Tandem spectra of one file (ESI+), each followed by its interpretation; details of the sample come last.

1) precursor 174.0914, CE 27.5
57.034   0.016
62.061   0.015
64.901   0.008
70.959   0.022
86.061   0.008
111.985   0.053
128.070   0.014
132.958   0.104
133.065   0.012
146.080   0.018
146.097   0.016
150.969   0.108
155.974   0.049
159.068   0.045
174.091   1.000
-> Neutral losses: CO to 146.097. Fragments: 146.097 C10H12N+, 133.065 C9H9O+, 86.061 C4H8NO+, 57.034 C3H5O+. Ion C11H12NO+, likely [M+H]+ of C11H11NO; structure open.

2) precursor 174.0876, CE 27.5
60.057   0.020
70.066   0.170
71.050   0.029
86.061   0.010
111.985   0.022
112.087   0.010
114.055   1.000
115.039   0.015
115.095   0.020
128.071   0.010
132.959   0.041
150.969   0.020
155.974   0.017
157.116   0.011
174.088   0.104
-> Fragments: 114.055 C5H8NO2+, 70.066 C4H8N+. Tentative composition C6H12N3O3+. Estimated probability 0.54.
Chance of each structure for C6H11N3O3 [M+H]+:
- 2-oxoarginine, N=C(N)NCCCC(=O)C(=O)O: 0.26
- other: 0.74

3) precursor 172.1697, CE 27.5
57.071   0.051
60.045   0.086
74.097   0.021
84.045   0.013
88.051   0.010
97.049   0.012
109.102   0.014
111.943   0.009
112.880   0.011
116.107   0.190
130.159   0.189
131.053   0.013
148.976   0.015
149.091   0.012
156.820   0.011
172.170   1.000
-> Neutral losses: C2H2O to 130.159, C4H8 to 116.107. Main product ions: 130.159 C8H20N+, 116.107 C6H14NO+, 109.102 C8H13+, 74.097 C4H12N+, 60.045 C2H6NO+, 57.071 C4H9+. [M+H]+ of C10H21NO, probably N,N-Dibutylacetamide, CCCCN(CCCC)C(C)=O. Estimated probability 0.70.
Chance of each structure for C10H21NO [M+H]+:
- N,N-Dibutylacetamide, CCCCN(CCCC)C(C)=O: 0.70
- other: 0.30

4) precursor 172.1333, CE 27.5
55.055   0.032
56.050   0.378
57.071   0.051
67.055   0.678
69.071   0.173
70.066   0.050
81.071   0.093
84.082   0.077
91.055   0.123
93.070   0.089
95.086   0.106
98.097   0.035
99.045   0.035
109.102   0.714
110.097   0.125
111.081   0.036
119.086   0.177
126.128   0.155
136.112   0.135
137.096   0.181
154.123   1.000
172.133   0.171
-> Neutral losses: H2O to 154.123, H2O + NH3 to 137.096, 2 H2O to 136.112, CH2O2 to 126.128. Assigned ions: 154.123 C9H16NO+, 109.102 C8H13+, 67.055 C5H7+, 56.050 C3H6N+. Ion C9H18NO2+, likely [M+H]+ of C9H17NO2; structure open. Estimated probability 0.76.

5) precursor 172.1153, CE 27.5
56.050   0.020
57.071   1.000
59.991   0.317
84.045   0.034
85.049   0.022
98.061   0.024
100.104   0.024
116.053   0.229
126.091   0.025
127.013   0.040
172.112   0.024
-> Neutral losses: C4H8 to 116.053. Tentative composition C9H18NS+. This spectrum alone may not be enough to confirm it. Estimated probability 0.56.

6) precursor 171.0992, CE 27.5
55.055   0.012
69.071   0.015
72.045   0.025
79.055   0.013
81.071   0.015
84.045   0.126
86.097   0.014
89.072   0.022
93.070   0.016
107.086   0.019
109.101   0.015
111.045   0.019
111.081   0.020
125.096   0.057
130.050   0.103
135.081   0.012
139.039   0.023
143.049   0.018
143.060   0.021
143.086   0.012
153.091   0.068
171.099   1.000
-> Fragments with one fitting formula: 111.045 C6H7O2+.

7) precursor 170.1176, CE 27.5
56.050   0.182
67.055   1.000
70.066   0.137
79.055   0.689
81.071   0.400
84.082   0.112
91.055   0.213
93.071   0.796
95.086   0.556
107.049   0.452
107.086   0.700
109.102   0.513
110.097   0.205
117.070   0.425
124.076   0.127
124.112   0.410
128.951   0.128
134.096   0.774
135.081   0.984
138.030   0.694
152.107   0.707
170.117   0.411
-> Neutral losses: H2O to 152.107, H2O + NH3 to 135.081, 2 H2O to 134.096, C3H9NO2 to 79.055. Peaks explained: 135.081 C9H11O+, 134.096 C9H12N+, 93.071 C7H9+, 67.055 C5H7+. Ion C9H16NO2+, likely [M+H]+ of C9H15NO2; structure open. Estimated probability 0.72.

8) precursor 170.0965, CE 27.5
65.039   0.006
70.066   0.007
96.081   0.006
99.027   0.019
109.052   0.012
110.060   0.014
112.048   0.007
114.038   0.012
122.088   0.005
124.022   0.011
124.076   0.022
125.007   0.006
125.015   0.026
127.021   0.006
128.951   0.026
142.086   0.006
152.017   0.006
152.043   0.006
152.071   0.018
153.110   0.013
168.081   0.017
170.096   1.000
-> Unknown.

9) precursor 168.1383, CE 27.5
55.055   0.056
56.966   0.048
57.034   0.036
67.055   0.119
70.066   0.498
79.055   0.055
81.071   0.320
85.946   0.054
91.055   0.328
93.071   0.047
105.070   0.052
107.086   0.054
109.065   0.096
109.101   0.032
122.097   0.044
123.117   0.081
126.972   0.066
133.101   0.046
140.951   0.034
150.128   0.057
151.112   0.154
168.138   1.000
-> Neutral losses: NH3 to 151.112, H2O to 150.128, CH3NO to 123.117, C3H9N to 109.065. Main product ions: 151.112 C10H15O+, 109.065 C7H9O+, 91.055 C7H7+, 81.071 C6H9+, 70.066 C4H8N+, 67.055 C5H7+. Ion C10H18NO+, likely [M+H]+ of C10H17NO; structure open. Estimated probability 0.79.

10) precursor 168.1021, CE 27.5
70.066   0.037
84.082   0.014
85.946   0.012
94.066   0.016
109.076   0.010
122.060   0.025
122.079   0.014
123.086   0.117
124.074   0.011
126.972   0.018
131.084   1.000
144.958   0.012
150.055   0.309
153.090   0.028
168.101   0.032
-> Tentative composition C9H14NO2+. Much of the strong signal is not assigned to this ion.

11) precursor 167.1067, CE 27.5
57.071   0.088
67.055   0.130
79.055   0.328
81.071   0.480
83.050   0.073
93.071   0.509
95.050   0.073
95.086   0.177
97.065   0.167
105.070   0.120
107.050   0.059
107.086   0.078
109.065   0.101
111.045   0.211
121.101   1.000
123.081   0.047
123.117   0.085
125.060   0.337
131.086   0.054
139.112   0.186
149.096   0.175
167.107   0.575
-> Neutral losses: CO to 139.112, C3H6 to 125.060, CH2O2 to 121.101, C4H8 to 111.045. Fragments: 125.060 C7H9O2+, 121.101 C9H13+, 93.071 C7H9+, 81.071 C6H9+. Ion C10H15O2+, likely [M+H]+ of C10H14O2; structure open. Estimated probability 0.77.

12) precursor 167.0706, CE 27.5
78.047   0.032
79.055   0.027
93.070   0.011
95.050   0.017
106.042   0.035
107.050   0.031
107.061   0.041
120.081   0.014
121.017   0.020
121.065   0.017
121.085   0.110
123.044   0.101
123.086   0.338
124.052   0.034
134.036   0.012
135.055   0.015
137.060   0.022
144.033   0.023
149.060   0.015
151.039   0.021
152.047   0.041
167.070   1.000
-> Peaks explained: 151.039 C8H7O3+, 137.060 C8H9O2+, 123.044 C7H7O2+, 107.050 C7H7O+, 95.050 C6H7O+, 79.055 C6H7+. Ion C9H11O3+, likely [M+H]+ of C9H10O3; structure open.

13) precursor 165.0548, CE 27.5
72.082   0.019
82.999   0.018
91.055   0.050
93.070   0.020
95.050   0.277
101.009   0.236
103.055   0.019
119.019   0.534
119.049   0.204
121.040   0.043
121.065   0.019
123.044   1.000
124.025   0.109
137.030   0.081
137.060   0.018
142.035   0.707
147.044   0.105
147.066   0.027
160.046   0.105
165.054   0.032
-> Neutral losses: H2O to 147.044, C2H2O to 123.044, CH2O2 to 119.049. Main product ions: 123.044 C7H7O2+, 95.050 C6H7O+. Composition C9H9O3+; not identified further. Much of the strong signal is not assigned to this ion.

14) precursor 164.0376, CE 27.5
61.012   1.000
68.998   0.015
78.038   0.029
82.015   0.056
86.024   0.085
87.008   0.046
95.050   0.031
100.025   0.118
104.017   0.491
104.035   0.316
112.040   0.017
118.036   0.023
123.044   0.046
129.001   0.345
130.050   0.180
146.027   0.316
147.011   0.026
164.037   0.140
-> Neutral losses: H2O to 146.027, H2S to 130.050, H2O + NH3 to 129.001, C2H4O2 to 104.017. Fragments: 129.001 C5H5O2S+, 104.017 C3H6NOS+, 61.012 C2H5S+. Tentatively 3-oxo-3-(2-sulfanylethylamino)propanoic acid, O=C(O)CC(=O)NCCS (C5H9NO3S, [M+H]+). Estimated probability 0.60.
Chance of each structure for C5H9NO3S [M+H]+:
- 3-oxo-3-(2-sulfanylethylamino)propanoic acid, O=C(O)CC(=O)NCCS: 0.60
- other: 0.40

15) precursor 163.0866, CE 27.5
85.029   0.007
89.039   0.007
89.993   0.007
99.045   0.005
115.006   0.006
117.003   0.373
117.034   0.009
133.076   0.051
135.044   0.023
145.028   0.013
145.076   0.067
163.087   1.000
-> Neutral losses: H2O to 145.076, CH2O to 133.076. Fragments: 145.076 C9H9N2+, 133.076 C8H9N2+. Ion C9H11N2O+, likely [M+H]+ of C9H10N2O; structure open.

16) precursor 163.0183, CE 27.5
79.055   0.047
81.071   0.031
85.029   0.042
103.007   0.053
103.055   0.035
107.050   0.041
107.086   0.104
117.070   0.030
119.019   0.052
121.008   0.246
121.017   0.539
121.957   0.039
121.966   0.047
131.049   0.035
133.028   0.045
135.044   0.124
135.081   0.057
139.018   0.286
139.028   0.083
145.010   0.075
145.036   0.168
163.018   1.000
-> Neutral losses: C2H2O to 121.008. Fragments with one fitting formula: 85.029 C4H5O2+, 79.055 C6H7+.

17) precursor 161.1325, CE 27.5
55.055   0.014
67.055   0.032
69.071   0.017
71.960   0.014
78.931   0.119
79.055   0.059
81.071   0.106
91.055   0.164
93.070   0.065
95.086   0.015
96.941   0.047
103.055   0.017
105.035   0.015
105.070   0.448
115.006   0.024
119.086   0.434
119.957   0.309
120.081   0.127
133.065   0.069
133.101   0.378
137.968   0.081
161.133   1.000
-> Neutral losses: C2H4 to 133.101, C3H6 to 119.086, C4H8 to 105.070, C5H8 to 93.070. Candidate ion formulas, none certain: C12H17+, score 0.70. Under C12H17+: fragment formulas: 133.101 C10H13+, 119.086 C9H11+, 105.070 C8H9+, 93.070 C7H9+, 91.055 C7H7+, 81.071 C6H9+.

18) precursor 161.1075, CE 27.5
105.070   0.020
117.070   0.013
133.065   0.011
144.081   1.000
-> Neutral losses: NH3 to 144.081. Tentatively Tryptamine, NCCc1c[nH]c2ccccc12 (C10H12N2, [M+H]+). Class: Indoles and derivatives. Estimated probability 0.69.
Chance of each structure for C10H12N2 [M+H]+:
- Tryptamine, NCCc1c[nH]c2ccccc12: 0.69
- other: 0.31

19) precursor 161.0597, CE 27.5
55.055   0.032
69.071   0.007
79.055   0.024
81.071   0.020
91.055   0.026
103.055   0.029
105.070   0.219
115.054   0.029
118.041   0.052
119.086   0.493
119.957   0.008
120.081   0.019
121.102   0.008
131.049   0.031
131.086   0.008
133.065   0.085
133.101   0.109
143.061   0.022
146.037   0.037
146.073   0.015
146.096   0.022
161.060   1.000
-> Neutral losses: CO to 133.065. Main product ions: 133.065 C9H9O+, 105.070 C8H9+. Composition C10H9O2+; not identified further.

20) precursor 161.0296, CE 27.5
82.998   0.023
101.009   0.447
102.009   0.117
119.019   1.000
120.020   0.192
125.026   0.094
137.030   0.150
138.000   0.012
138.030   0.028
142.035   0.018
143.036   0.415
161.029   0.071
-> Likely magnesium adduct ion: MgC4H9O5+. Estimated probability 0.83.

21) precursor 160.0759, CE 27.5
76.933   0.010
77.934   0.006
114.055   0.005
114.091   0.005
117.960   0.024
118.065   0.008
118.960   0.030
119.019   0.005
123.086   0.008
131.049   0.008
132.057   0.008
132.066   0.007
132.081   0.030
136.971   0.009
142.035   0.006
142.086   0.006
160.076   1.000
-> Neutral losses: CO to 132.081, C2H2O to 118.065. Fragments: 132.081 C9H10N+, 131.049 C9H7O+, 118.065 C8H8N+. Ion C10H10NO+, likely [M+H]+ of C10H9NO; structure open.

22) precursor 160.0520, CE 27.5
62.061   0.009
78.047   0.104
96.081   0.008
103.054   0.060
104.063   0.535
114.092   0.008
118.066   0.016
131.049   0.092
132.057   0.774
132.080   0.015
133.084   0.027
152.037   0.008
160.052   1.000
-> Neutral losses: CO to 132.057. Fragments with one fitting formula: 103.054 C8H7+.

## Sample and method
Organism listed for the study: Selaginella moellendorffii
Instrument: Q Exactive
Dataset: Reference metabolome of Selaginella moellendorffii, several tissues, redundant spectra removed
